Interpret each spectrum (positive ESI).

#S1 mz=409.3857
409.3835 100 C30H49+ (precursor)
191.1797 67
219.2103 37 C16H27+ (loss of C14H22)
149.1326 32
163.1483 31
205.1959 28 C15H25+
109.1016 24 C8H13+
217.1951 23 C16H25+ (loss of C14H24)
203.1801 18
123.1169 17
135.1170 16
95.0855 14 C7H11+
137.1332 13 C10H17+
189.1638 11 C14H21+
192.1832 10
121.1009 10
177.1639 8 C13H21+
107.0854 7 C8H11+
220.2135 6
161.1318 5 C12H17+
407.3660 5
81.0706 4 C6H9+
147.1169 4 C11H15+
231.2104 4 C17H27+ (loss of C13H22)
271.2407 4 C20H31+ (loss of C10H18)
218.1988 4
164.1520 4
257.2252 4 C19H29+ (loss of C11H20)
150.1359 4
93.0704 3 C7H9+
179.1790 3 C13H23+
259.2423 3 C19H31+ (loss of C11H18)
299.2734 3 C22H35+ (loss of C8H14)
175.1481 3 C13H19+
243.2105 3 C18H27+ (loss of C12H22)
206.1971 3
Annotation?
Ion formula probably C30H49+. The call may need more than this one scan. Confidence 0.61. Elutes at 1181 s.

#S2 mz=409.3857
409.3832 100 C30H49+ (precursor)
191.1797 78
219.2107 40 C16H27+ (loss of C14H22)
149.1332 39
163.1482 36
205.1954 30 C15H25+
109.1014 26 C8H13+
217.1955 26 C16H25+ (loss of C14H24)
135.1170 20
95.0860 19 C7H11+
203.1796 18
123.1168 18
137.1329 13 C10H17+
189.1644 13 C14H21+
192.1834 12
121.1012 12
107.0860 9 C8H11+
81.0699 7 C6H9+
220.2146 7
177.1638 6 C13H21+
147.1171 6 C11H15+
271.2415 6 C20H31+ (loss of C10H18)
231.2107 6 C17H27+ (loss of C13H22)
407.3672 6
161.1319 5 C12H17+
206.1964 5
164.1511 5
259.2428 4 C19H31+ (loss of C11H18)
218.1985 4
150.1356 4
175.1479 4 C13H19+
257.2259 4 C19H29+ (loss of C11H20)
201.1636 3 C15H21+
179.1801 3 C13H23+
299.2741 3
204.1829 3
Annotation?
Ion formula probably C30H49+. The call may need more than this one scan. Confidence 0.65. Elutes at 1182 s.

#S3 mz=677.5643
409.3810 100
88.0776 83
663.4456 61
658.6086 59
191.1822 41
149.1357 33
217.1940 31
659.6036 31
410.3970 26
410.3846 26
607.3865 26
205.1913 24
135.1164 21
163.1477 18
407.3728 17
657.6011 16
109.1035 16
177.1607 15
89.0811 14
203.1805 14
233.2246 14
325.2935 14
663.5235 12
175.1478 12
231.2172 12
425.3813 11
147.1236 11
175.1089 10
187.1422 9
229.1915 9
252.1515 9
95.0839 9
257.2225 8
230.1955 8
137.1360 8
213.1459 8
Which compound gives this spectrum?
By mass alone: 147.1236 C5H15N4O+. No formula scored well. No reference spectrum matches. Elutes at 1186 s.

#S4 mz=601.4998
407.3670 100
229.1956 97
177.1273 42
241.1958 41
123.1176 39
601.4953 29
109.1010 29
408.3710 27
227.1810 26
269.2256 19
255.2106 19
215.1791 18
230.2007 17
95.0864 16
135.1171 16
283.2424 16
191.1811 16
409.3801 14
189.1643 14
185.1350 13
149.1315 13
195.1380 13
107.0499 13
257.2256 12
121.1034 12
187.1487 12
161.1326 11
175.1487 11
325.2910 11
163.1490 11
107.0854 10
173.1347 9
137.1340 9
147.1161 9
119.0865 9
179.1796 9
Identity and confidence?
By mass alone: 137.1340 C10H17+, 95.0864 C7H11+. Tentative formulas, best first: C42H65O2+ (score 0.39, explains 96%). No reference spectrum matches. Elutes at 1186 s.

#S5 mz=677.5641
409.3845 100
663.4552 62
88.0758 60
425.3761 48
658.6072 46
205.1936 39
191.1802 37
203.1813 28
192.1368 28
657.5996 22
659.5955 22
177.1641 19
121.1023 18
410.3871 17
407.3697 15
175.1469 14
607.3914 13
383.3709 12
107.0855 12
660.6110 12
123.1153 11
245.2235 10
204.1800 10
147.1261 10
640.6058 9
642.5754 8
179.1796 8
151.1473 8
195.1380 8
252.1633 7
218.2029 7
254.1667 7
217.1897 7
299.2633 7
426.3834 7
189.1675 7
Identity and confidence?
By mass alone: 88.0758 C4H10NO+. No formula scored well. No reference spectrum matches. Elutes at 1187 s.

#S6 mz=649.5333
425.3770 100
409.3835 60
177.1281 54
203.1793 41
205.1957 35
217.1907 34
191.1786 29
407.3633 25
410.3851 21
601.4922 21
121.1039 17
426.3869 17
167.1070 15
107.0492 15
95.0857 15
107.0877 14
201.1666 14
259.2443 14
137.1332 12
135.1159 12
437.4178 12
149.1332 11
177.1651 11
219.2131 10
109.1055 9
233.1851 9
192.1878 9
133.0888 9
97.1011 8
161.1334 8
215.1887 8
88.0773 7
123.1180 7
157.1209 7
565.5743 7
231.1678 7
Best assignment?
By mass alone: 137.1332 C10H17+, 97.1011 C7H13+, 88.0773 C4H10NO+. No formula scored well. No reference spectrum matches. Elutes at 1193 s.

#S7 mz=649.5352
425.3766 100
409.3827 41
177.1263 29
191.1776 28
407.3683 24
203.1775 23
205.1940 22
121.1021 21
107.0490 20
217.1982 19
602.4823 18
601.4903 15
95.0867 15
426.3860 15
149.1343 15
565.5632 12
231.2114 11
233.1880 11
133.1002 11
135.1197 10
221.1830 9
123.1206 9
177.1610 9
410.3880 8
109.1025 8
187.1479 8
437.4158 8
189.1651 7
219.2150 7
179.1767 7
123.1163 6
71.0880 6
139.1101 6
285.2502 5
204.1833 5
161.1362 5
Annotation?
By mass alone: 109.1025 C8H13+, 95.0867 C7H11+. No formula scored well. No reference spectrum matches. Elutes at 1194 s.

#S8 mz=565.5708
565.5649 100 C36H73N2O2+ (precursor)
327.3359 47 C20H43N2O+
299.3045 42 C18H39N2O+
310.3153 29
281.2960 29 C18H37N2+
309.3266 27 C20H41N2+
282.2781 26 C18H36NO+
547.4382 15
328.3376 8
300.3096 7
283.2811 6
548.4375 5
311.3129 5
549.4386 3
529.4249 2
547.5451 2
293.1446 1
297.1057 1
What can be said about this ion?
[M+H]+ of C36H72N2O2; probably N-[2-(hexadecanoylamino)ethyl]octadecanamide, CCCCCCCCCCCCCCCCCC(=O)NCCNC(=O)CCCCCCCCCCCCCCC or a near isomer. Confidence 0.71. Elutes at 1194 s.
Structure candidates for C36H72N2O2 [M+H]+, most likely first: N-[2-(hexadecanoylamino)ethyl]octadecanamide, CCCCCCCCCCCCCCCCCC(=O)NCCNC(=O)CCCCCCCCCCCCCCC (71%); other (29%)

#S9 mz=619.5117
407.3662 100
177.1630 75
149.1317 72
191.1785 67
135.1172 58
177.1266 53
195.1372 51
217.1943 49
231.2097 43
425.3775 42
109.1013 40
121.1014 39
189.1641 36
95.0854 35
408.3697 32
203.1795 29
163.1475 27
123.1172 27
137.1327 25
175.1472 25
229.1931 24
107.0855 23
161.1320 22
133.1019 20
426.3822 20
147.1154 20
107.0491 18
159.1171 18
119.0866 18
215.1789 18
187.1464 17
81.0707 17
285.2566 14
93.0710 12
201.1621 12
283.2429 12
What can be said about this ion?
By mass alone: 93.0710 C7H9+, 81.0707 C6H9+. Tentative formulas, best first: C42H67O3+ (score 0.17, explains 96%). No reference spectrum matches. Elutes at 1195 s.

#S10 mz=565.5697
565.5660 100 C36H73N2O2+ (precursor)
299.3058 51 C18H39N2O+
327.3370 46 C20H43N2O+
282.2802 33 C18H36NO+
281.2942 33 C18H37N2+
310.3119 28 C20H40NO+
309.3253 27 C20H41N2+
300.3074 10
328.3407 10
311.3134 6
283.2842 5
547.4394 3
547.5530 2
327.3900 1
548.4388 1
Best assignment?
[M+H]+ of C36H72N2O2; probably N-[2-(hexadecanoylamino)ethyl]octadecanamide, CCCCCCCCCCCCCCCCCC(=O)NCCNC(=O)CCCCCCCCCCCCCCC or a near isomer. Confidence 0.72. Elutes at 1197 s.
Structure candidates for C36H72N2O2 [M+H]+, most likely first: N-[2-(hexadecanoylamino)ethyl]octadecanamide, CCCCCCCCCCCCCCCCCC(=O)NCCNC(=O)CCCCCCCCCCCCCCC (72%); other (28%)

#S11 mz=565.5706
565.5670 100 C36H73N2O2+ (precursor)
299.3060 42 C18H39N2O+
327.3368 39 C20H43N2O+
282.2796 28 C18H36NO+
281.2946 26 C18H37N2+
309.3254 25 C20H41N2+
310.3107 25 C20H40NO+
300.3099 9
328.3395 8
283.2827 5
311.3135 4
547.4421 2
547.5583 1
301.3142 1
Annotation?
[M+H]+ of C36H72N2O2; probably N-[2-(hexadecanoylamino)ethyl]octadecanamide, CCCCCCCCCCCCCCCCCC(=O)NCCNC(=O)CCCCCCCCCCCCCCC or a near isomer. Confidence 0.72. Elutes at 1198 s.
Structure candidates for C36H72N2O2 [M+H]+, most likely first: N-[2-(hexadecanoylamino)ethyl]octadecanamide, CCCCCCCCCCCCCCCCCC(=O)NCCNC(=O)CCCCCCCCCCCCCCC (72%); other (28%)

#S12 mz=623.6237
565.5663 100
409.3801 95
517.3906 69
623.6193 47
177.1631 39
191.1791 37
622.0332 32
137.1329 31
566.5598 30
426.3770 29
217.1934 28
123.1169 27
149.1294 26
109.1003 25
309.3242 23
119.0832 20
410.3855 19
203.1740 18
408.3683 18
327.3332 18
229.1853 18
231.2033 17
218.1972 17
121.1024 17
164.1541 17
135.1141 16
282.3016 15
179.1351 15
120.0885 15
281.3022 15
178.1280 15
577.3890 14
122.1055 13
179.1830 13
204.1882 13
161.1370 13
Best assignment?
By mass alone: 137.1329 C10H17+. No formula scored well. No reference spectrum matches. Elutes at 1198 s.

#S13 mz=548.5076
149.0601 100 C9H9O2+
419.3521 90 C27H47O3+ (loss of C8H19N)
167.0708 85 C9H11O3+
475.4150 51 C31H55O3+ (loss of C4H11N)
107.0495 39 C7H7O+
420.3549 27
476.4175 18
163.1115 11 C11H15O+
150.0633 10
168.0740 10
205.1226 6 C13H17O2+
421.3570 4
219.1742 4
108.0530 3
477.4197 3
121.0648 2
185.0804 2
Annotation?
[M+NH4]+ of C35H62O3; probably Irganox 1076, CCCCCCCCCCCCCCCCCCOC(=O)CCc1cc(C(C)(C)C)c(O)c(C(C)(C)C)c1 or a near isomer. Class: Fatty Acyls. Confidence 0.71. Elutes at 1199 s.
Structure candidates for C35H62O3 [M+NH4]+, most likely first: Irganox 1076, CCCCCCCCCCCCCCCCCCOC(=O)CCc1cc(C(C)(C)C)c(O)c(C(C)(C)C)c1 (71%); octadecyl 3-(2,3-ditert-butyl-4-hydroxyphenyl)propanoate, CCCCCCCCCCCCCCCCCCOC(=O)CCc1ccc(O)c(C(C)(C)C)c1C(C)(C)C (5%); other (24%)

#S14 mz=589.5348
149.0589 100 C9H9O2+
167.0717 98 C9H11O3+
587.5450 92
107.0490 77 C7H7O+
419.3538 45 C27H47O3+ (loss of C10H22N2)
425.3757 28 C25H49N2O3+ (loss of C12H20)
121.1055 21
475.4110 19 C31H55O3+ (loss of C6H14N2)
167.1074 17 C10H15O2+
163.1125 15 C11H15O+
407.3778 14
191.1827 13
185.1310 11 C14H17+
183.2061 10
145.1026 10 C11H13+
219.2107 9 C16H27+
107.0908 8
587.4315 7
234.1980 7
512.4180 7
159.1441 7
420.3567 7
366.2109 7
119.0832 7 C4H11N2O2+
297.2420 7 C18H33O3+
257.2189 6
109.0996 6 C8H13+
231.2050 6 C12H27N2O2+
127.1169 6
149.0939 6 C5H13N2O3+
151.0934 6
205.1971 6 C15H25+
150.0591 6
359.2486 6
85.0992 5 C6H13+
137.0952 5 C9H13O+
Which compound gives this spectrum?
Ion formula probably C37H69N2O3+. Another ion of the same compound would help confirm this. Confidence 0.82. Elutes at 1200 s.

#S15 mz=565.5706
565.5668 100 C36H73N2O2+ (precursor)
299.3055 47 C18H39N2O+
327.3373 42 C20H43N2O+
282.2794 32 C18H36NO+
310.3124 29 C20H40NO+
281.2952 26 C18H37N2+
309.3269 26 C20H41N2+
328.3404 9
300.3087 7
283.2821 6
311.3152 4
547.4367 3
547.5571 2
301.3085 1
Identity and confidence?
[M+H]+ of C36H72N2O2; probably N-[2-(hexadecanoylamino)ethyl]octadecanamide, CCCCCCCCCCCCCCCCCC(=O)NCCNC(=O)CCCCCCCCCCCCCCC or a near isomer. Confidence 0.72. Elutes at 1200 s.
Structure candidates for C36H72N2O2 [M+H]+, most likely first: N-[2-(hexadecanoylamino)ethyl]octadecanamide, CCCCCCCCCCCCCCCCCC(=O)NCCNC(=O)CCCCCCCCCCCCCCC (72%); other (28%)

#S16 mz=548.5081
149.0604 100 C9H9O2+
419.3526 89 C27H47O3+ (loss of C8H19N)
167.0709 88 C9H11O3+
475.4158 52 C31H55O3+ (loss of C4H11N)
107.0497 41 C7H7O+
420.3557 29
476.4185 20
163.1121 12 C11H15O+
150.0636 12
168.0742 10
205.1221 7 C13H17O2+
219.1755 5 C15H23O+
421.3583 4
108.0527 3
477.4223 3
121.0648 2
185.0812 2
What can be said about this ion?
[M+NH4]+ of C35H62O3; probably Irganox 1076, CCCCCCCCCCCCCCCCCCOC(=O)CCc1cc(C(C)(C)C)c(O)c(C(C)(C)C)c1 or a near isomer. Class: Fatty Acyls. Confidence 0.71. Elutes at 1201 s.
Structure candidates for C35H62O3 [M+NH4]+, most likely first: Irganox 1076, CCCCCCCCCCCCCCCCCCOC(=O)CCc1cc(C(C)(C)C)c(O)c(C(C)(C)C)c1 (71%); octadecyl 3-(2,3-ditert-butyl-4-hydroxyphenyl)propanoate, CCCCCCCCCCCCCCCCCCOC(=O)CCc1ccc(O)c(C(C)(C)C)c1C(C)(C)C (5%); other (24%)

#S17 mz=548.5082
149.0605 100 C9H9O2+
167.0710 88 C9H11O3+
419.3530 83 C27H47O3+ (loss of C8H19N)
475.4154 44 C31H55O3+ (loss of C4H11N)
107.0496 42 C7H7O+
420.3553 26
476.4188 16
163.1118 12 C11H15O+
150.0635 10
168.0740 10
205.1234 8 C13H17O2+
219.1748 5 C15H23O+
421.3584 4
108.0529 3
477.4207 3
185.0814 2
253.2889 2
121.0651 2
What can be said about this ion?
[M+NH4]+ of C35H62O3; probably Irganox 1076, CCCCCCCCCCCCCCCCCCOC(=O)CCc1cc(C(C)(C)C)c(O)c(C(C)(C)C)c1 or a near isomer. Class: Fatty Acyls. Confidence 0.72. Elutes at 1202 s.
Structure candidates for C35H62O3 [M+NH4]+, most likely first: Irganox 1076, CCCCCCCCCCCCCCCCCCOC(=O)CCc1cc(C(C)(C)C)c(O)c(C(C)(C)C)c1 (72%); octadecyl 3-(2,3-ditert-butyl-4-hydroxyphenyl)propanoate, CCCCCCCCCCCCCCCCCCOC(=O)CCc1ccc(O)c(C(C)(C)C)c1C(C)(C)C (5%); other (23%)

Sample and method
Sample origin: Euphorbia platyclada
Mass spectrometer: Maxis II q-TOF
Preparation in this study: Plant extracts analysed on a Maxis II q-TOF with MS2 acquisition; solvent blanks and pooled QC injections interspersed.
Material: stem
Title: Various plant parts
